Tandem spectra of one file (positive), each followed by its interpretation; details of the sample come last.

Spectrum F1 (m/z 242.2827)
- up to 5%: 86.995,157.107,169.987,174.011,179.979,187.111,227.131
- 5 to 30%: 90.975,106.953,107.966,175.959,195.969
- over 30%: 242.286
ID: Ion formula probably C16H36N+. A better scan would help confirm this. Elutes at 10.2 min.

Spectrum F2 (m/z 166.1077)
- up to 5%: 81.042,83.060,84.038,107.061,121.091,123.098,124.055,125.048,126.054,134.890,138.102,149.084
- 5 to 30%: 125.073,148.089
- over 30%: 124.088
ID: Unknown. Elutes at 10.0 min.

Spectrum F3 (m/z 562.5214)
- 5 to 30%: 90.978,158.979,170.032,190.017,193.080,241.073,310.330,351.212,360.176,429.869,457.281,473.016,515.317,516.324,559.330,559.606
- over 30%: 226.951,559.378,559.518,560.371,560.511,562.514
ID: Ion formula probably C36H68NO3+. A better scan would help confirm this. Much of the strong signal is not assigned to this ion. Elutes at 10.0 min.

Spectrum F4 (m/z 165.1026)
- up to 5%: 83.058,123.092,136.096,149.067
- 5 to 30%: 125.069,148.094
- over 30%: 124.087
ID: Ion formula probably C9H13N2O+. This ion alone may not settle the call. Elutes at 10.1 min.

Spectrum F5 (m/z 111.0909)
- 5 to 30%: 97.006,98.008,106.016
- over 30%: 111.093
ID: Ion formula probably C6H11N2+. A better scan would help confirm this. Elutes at 9.7 min.

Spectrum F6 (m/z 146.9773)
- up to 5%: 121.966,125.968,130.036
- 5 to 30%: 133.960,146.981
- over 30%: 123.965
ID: Likely inorganic or metal-containing ion. Confidence 0.80. Elutes at 10.3 min.

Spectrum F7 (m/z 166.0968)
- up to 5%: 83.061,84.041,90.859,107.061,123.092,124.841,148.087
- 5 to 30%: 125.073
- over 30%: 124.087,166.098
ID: Tentative formulas, best first: C8H12N3O+ (49% of fragment height). Top candidate: [M+H]+ of C8H11N3O. Under C8H12N3O+: assigned ions: 148.087 C8H10N3+, 124.087 C6H10N3+, 107.061 C6H7N2+. Elutes at 9.8 min.

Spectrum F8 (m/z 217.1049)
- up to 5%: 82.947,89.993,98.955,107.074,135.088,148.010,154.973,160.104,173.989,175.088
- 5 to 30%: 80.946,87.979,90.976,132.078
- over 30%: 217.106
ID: Likely inorganic or metal-containing ion. A better scan would help confirm this. Confidence 0.78. Elutes at 9.8 min.

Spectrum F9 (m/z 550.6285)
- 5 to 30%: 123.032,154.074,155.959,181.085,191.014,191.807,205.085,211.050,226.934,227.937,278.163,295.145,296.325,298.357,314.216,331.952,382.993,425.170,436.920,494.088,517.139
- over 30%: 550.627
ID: Ion formula probably C38H80N+. Elutes at 10.3 min.

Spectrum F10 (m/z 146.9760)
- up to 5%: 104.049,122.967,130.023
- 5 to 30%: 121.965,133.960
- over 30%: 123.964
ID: Likely inorganic or metal-containing ion. Confidence 0.80. Elutes at 10.0 min.

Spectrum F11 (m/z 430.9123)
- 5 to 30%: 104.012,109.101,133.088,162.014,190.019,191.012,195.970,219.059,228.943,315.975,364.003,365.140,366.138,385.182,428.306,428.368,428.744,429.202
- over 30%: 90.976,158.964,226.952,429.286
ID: Likely inorganic or metal-containing ion. A better scan would help confirm this. Confidence 0.78. Elutes at 9.7 min.

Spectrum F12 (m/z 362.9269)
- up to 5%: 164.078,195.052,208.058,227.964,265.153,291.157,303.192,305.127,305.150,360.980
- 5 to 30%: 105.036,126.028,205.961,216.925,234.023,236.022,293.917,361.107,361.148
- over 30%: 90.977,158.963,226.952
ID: Likely inorganic or metal-containing ion. Confidence 0.80. Elutes at 10.1 min.

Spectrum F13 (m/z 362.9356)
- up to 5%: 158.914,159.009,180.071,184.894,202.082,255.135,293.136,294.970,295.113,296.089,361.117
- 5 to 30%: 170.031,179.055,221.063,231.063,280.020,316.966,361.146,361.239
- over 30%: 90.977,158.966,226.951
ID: Likely inorganic or metal-containing ion. Confidence 0.80. Elutes at 10.3 min.

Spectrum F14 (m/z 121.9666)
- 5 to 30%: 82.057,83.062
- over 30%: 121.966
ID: Likely inorganic or metal-containing ion. A better scan would help confirm this. Confidence 0.56. Elutes at 9.9 min.

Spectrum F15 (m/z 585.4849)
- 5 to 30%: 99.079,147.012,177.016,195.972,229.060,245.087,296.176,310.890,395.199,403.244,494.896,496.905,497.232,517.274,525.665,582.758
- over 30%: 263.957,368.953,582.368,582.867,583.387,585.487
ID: Ion formula probably C36H66NaO4+. A better scan would help confirm this. Much of the strong signal is not assigned to this ion. Elutes at 10.1 min.

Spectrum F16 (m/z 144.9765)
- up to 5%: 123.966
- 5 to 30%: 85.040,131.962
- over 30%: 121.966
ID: Likely inorganic or metal-containing ion. Confidence 0.80. Elutes at 10.0 min.

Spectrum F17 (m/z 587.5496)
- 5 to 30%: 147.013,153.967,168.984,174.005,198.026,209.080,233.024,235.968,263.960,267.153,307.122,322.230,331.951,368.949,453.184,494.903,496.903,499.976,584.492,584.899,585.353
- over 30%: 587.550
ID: Ion formula probably C36H72N2NaO2+. This ion alone may not settle the call. Elutes at 10.3 min.

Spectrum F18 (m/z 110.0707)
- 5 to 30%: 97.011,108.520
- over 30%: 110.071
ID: Ion formula probably C5H8N3+. A better scan would help confirm this. Elutes at 9.7 min.

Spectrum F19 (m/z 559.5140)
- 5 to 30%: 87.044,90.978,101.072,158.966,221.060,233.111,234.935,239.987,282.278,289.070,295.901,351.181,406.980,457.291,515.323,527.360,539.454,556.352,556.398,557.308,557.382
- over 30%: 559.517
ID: Ion formula probably C34H68N2NaO2+. This ion alone may not settle the call. Elutes at 10.3 min.

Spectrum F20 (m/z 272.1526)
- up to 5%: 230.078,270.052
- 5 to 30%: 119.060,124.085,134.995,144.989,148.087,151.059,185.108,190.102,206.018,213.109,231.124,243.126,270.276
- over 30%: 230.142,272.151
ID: Neutral losses: C2H2O to 230.142. Elutes at 9.8 min.

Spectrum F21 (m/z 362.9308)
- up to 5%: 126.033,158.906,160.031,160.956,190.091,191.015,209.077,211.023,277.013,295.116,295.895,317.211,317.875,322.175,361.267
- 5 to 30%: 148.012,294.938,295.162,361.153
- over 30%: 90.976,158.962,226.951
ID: Likely inorganic or metal-containing ion. Confidence 0.80. Elutes at 10.3 min.

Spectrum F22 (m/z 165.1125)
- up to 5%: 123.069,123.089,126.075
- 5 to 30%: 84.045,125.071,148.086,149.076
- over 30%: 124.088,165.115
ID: Tentative formulas, best first: C8H13N4+ (36% of fragment height). Neutral losses: NH3 to 148.086. Elutes at 9.7 min.

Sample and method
Organism: Homo sapiens
Instrument: impact
Run details: time: day 6; method: C18 reverse phase, ESI positive, Maxis Impact HD; extract: ethanol-water (9:1); clinical group: healthy; material: feces
Data set: Malawi Legume Study
Repository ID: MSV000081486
